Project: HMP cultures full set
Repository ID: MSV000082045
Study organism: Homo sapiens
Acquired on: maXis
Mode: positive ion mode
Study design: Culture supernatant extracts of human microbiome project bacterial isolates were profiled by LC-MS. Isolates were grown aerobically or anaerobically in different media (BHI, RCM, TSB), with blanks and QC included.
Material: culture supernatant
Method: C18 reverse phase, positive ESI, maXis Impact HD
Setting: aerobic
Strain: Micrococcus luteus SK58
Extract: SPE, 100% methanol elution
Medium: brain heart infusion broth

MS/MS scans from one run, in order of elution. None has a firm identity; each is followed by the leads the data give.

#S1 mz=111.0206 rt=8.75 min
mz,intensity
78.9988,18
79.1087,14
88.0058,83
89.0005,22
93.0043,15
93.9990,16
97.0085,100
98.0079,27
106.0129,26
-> Best ion formula, uncertain: C2H8O3P+. A better scan would help confirm this. Some main peaks are unassigned, so the spectrum may be mixed.

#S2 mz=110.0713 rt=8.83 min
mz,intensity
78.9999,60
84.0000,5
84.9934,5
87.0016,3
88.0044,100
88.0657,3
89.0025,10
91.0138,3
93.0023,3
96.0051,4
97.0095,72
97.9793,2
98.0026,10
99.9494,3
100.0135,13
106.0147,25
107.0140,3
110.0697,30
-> The ion is C5H8N3+. A better scan would help confirm this. Some main peaks are unassigned, so the spectrum may be mixed.

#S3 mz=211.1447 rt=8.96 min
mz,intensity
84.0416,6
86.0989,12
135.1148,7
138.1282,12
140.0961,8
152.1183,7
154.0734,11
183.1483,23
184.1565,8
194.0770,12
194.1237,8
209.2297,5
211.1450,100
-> Fragment formulas: 183.1483 C10H19N2O+, 138.1282 C9H16N+. C11H19N2O2+; most likely C11H18N2O2 as [M+H]+. No structure assigned.

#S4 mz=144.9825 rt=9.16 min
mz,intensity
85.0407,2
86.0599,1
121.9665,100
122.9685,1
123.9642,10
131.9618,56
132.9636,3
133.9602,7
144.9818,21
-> Likely inorganic or metal-containing ion.

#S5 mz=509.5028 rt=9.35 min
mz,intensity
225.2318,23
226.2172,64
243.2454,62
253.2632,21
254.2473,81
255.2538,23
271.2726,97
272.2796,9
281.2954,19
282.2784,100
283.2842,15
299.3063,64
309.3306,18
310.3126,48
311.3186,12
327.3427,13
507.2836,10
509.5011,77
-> Fragments: 299.3063 C18H39N2O+, 282.2784 C18H36NO+, 254.2473 C16H32NO+. [M+H]+ of C32H64N2O2; probably N-[2-(tetradecanoylamino)ethyl]hexadecanamide, CCCCCCCCCCCCCCCC(=O)NCCNC(=O)CCCCCCCCCCCCC or a near isomer.
Structure candidates for C32H64N2O2 [M+H]+, most likely first: 0.72 N-[2-(tetradecanoylamino)ethyl]hexadecanamide, CCCCCCCCCCCCCCCC(=O)NCCNC(=O)CCCCCCCCCCCCC; 0.28 none of these

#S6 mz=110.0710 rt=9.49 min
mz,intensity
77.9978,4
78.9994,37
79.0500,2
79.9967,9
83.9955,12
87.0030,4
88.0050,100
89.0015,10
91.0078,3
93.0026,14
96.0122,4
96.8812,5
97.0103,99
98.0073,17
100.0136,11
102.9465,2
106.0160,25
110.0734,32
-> The ion is C5H8N3+. A better scan would help confirm this. Some main peaks are unassigned, so the spectrum may be mixed.

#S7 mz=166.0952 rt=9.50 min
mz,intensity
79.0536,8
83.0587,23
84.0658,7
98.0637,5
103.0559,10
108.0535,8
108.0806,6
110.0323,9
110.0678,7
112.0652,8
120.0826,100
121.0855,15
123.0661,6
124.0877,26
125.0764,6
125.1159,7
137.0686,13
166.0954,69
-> No formula scored well. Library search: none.

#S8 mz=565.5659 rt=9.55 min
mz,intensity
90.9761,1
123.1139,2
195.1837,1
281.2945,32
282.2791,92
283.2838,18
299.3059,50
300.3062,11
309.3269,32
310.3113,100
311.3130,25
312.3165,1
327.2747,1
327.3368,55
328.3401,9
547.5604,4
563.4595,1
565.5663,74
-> Peaks explained: 327.3368 C20H43N2O+, 310.3113 C20H40NO+, 299.3059 C18H39N2O+, 282.2791 C18H36NO+. [M+H]+ of C36H72N2O2; probably N-[2-(hexadecanoylamino)ethyl]octadecanamide, CCCCCCCCCCCCCCCCCC(=O)NCCNC(=O)CCCCCCCCCCCCCCC or a near isomer. Likely class: Fatty Acyls.
Structure candidates for C36H72N2O2 [M+H]+, most likely first: 0.73 N-[2-(hexadecanoylamino)ethyl]octadecanamide, CCCCCCCCCCCCCCCCCC(=O)NCCNC(=O)CCCCCCCCCCCCCCC; 0.27 none of these

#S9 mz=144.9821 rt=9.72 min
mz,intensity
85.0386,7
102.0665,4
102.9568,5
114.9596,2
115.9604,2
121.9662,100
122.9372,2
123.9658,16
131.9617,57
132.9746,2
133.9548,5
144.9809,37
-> Likely inorganic or metal-containing ion.

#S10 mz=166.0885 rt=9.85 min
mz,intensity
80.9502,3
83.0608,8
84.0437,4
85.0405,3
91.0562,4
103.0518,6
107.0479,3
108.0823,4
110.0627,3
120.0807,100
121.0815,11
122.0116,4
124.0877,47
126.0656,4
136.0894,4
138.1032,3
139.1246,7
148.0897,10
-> Best ion formula, uncertain: C6H16NO2S+. A better scan would help confirm this.

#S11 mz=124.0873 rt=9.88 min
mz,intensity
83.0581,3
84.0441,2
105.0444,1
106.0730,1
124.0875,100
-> Best ion formula, uncertain: C6H10N3+. A better scan would help confirm this.

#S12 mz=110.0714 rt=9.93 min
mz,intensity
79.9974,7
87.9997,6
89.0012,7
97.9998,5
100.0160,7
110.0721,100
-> C5H8N3+; most likely C5H7N3 as [M+H]+. No structure assigned.

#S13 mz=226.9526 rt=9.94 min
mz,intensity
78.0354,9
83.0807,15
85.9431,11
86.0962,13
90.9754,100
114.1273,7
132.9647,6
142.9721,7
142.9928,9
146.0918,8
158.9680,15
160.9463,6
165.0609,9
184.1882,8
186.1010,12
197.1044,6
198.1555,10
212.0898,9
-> Likely salt cluster ion: C3HO4F3Na3+. A better scan would help confirm this.

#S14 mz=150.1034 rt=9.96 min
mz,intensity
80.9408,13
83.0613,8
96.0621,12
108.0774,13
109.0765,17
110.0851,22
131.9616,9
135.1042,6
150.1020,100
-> Best ion formula, uncertain: C8H12N3+. A better scan would help confirm this.

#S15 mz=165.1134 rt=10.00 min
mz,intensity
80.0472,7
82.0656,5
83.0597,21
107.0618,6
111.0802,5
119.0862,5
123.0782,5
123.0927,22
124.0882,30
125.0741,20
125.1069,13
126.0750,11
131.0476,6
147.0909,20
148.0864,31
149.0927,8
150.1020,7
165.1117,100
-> The ion at 83.0597 would be the monomer if this is a proton-bound dimer. Mass differences fit NH3 to 148.0864. Small ions: 123.0927 C7H11N2+, 82.0656 C5H8N+. Formula candidates: C8H13N4+ 0.95. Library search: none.
